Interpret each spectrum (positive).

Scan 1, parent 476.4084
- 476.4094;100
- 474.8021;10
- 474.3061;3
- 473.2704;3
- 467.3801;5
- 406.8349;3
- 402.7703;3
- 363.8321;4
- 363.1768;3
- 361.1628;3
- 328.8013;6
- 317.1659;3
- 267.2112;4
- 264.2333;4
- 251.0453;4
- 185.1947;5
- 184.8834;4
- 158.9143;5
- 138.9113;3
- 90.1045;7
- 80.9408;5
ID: Composition C28H55NNaO3+; not identified further. Another ion of the same compound would help confirm this. Observed at 8.3 min.

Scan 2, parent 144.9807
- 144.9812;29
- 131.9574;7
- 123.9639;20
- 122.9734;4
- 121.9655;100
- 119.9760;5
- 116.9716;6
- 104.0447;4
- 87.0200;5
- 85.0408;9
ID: Likely inorganic or metal-containing ion. Confidence 0.80. Observed at 8.3 min.

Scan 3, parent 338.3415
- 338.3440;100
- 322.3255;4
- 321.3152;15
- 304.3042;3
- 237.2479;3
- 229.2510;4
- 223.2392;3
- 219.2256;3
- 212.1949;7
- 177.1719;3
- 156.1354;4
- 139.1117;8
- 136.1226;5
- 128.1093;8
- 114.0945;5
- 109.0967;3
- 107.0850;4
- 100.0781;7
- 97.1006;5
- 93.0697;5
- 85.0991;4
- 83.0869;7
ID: Composition C22H44NO+; not identified further. Observed at 8.3 min.

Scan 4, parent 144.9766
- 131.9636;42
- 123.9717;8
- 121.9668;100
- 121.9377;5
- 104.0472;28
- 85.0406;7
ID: Likely inorganic or metal-containing ion. Confidence 0.80. Observed at 8.3 min.

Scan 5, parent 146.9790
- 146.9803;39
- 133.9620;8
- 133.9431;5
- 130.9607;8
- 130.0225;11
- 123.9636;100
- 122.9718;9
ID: Likely inorganic or metal-containing ion. Confidence 0.80. Observed at 8.4 min.

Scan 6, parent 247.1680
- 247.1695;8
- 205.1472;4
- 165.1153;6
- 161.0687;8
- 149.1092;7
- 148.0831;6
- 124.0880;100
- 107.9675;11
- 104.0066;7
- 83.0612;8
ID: Tentative composition C12H19N6+. This scan alone may not settle the call. Confidence 0.77. Observed at 8.5 min.
Assigned peaks: 247.1695 = precursor | 124.0880 = C6H10N3+ (loss of C6H9N3) | 83.0612 = C4H7N2+ (loss of C8H12N4)

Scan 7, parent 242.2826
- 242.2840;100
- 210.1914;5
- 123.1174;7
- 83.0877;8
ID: Composition C16H36N+; not identified further. This scan alone may not settle the call. Observed at 8.6 min.

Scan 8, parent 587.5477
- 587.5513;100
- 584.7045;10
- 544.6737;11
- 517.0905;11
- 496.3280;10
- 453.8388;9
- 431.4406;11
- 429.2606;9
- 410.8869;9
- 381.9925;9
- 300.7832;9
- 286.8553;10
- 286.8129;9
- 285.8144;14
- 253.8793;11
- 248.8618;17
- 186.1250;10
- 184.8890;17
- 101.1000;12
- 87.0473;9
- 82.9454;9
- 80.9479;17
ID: Tentative composition C36H72N2NaO2+. Another ion of the same compound would help confirm this. Some main peaks are unassigned, so the spectrum may be mixed. Observed at 8.7 min.

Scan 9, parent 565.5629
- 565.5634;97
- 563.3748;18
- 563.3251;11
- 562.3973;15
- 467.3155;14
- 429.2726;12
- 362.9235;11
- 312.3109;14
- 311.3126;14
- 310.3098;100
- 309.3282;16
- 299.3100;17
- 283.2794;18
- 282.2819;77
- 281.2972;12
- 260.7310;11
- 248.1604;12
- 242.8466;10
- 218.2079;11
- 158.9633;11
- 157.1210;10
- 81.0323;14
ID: Composition C36H73N2O2+; not identified further. This scan alone may not settle the call. Observed at 8.8 min.

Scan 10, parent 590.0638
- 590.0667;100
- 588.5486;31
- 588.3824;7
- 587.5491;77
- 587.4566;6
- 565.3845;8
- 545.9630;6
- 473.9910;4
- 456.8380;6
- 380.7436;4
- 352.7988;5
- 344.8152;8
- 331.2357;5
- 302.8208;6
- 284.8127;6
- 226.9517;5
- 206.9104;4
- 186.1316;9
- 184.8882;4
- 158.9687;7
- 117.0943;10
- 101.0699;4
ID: Likely inorganic or metal-containing ion. This scan alone may not settle the call. Confidence 0.78. Observed at 8.8 min.

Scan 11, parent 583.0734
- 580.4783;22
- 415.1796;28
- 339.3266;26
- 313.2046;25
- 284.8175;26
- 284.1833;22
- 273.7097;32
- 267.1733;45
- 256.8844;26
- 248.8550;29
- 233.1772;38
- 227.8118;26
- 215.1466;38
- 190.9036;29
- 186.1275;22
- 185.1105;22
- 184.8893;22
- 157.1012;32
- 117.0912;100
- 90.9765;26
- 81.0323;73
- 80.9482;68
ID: Likely inorganic or metal-containing ion. This scan alone may not settle the call. Confidence 0.76. Observed at 8.8 min.

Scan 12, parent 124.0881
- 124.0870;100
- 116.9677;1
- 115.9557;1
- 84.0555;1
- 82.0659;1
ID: Tentative composition C6H10N3+. This scan alone may not settle the call. Observed at 8.9 min.

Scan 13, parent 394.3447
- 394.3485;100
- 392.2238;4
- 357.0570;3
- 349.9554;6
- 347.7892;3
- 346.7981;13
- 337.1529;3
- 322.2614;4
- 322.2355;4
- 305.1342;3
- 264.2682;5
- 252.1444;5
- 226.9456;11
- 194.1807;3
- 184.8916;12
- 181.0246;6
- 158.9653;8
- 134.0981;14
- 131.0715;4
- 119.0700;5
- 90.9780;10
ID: Composition C28H44N+; not identified further. This scan alone may not settle the call. Observed at 8.9 min.

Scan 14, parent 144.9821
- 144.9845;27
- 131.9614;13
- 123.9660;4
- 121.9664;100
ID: Likely inorganic or metal-containing ion. Confidence 0.80. Observed at 9.0 min.

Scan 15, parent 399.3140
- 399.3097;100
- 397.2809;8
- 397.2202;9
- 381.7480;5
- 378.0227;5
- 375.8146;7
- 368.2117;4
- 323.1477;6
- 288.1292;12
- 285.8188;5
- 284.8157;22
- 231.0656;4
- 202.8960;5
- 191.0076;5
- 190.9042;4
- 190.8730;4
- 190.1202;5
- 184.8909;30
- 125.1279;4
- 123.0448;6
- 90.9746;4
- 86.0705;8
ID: No confident match or formula. Observed at 9.0 min.

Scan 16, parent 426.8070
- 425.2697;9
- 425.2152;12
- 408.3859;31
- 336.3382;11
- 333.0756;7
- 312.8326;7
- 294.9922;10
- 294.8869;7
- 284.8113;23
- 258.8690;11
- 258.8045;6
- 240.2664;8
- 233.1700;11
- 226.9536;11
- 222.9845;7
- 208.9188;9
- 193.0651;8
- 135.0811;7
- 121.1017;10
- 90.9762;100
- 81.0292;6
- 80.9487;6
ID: Tentative composition C9H6Cl6NaO3S+. Some main peaks are unassigned, so the spectrum may be mixed. Observed at 9.1 min.

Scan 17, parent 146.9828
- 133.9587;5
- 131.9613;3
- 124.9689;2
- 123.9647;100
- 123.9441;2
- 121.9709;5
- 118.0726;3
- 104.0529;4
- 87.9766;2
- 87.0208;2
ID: Likely inorganic or metal-containing ion. Confidence 0.80. Observed at 9.1 min.

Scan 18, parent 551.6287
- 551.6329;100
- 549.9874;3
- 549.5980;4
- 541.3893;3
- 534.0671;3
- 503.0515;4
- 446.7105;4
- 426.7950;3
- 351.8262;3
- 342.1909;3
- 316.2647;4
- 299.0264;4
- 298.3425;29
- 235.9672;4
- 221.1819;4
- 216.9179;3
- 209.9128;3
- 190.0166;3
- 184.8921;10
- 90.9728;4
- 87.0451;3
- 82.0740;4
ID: Not annotated. Observed at 9.1 min.

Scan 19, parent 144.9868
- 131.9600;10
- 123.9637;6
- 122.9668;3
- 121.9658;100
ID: Likely inorganic or metal-containing ion. Confidence 0.80. Observed at 9.2 min.

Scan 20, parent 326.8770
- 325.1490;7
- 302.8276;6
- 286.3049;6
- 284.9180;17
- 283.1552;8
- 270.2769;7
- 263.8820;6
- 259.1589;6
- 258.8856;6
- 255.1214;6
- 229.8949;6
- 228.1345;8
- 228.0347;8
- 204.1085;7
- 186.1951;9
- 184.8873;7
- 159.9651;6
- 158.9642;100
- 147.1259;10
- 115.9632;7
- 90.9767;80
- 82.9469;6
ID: Reads as salt cluster ion (C2H6O6Cl2Na4K+). This scan alone may not settle the call. Confidence 0.92. Observed at 9.2 min.

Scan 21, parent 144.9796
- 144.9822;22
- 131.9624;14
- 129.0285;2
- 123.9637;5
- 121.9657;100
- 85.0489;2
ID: Likely inorganic or metal-containing ion. Confidence 0.80. Observed at 9.2 min.

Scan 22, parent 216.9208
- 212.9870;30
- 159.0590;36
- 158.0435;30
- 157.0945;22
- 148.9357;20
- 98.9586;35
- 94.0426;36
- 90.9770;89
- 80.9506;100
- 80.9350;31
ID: Reads as salt cluster ion (C2O2ClF3Na3+). This scan alone may not settle the call. Confidence 0.93. Observed at 9.2 min.

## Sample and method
Mass spectrometer: impact
Sample: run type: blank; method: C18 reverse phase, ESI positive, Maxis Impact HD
Dataset: Malawi Legume Study
Keywords: Stool, metabolomics
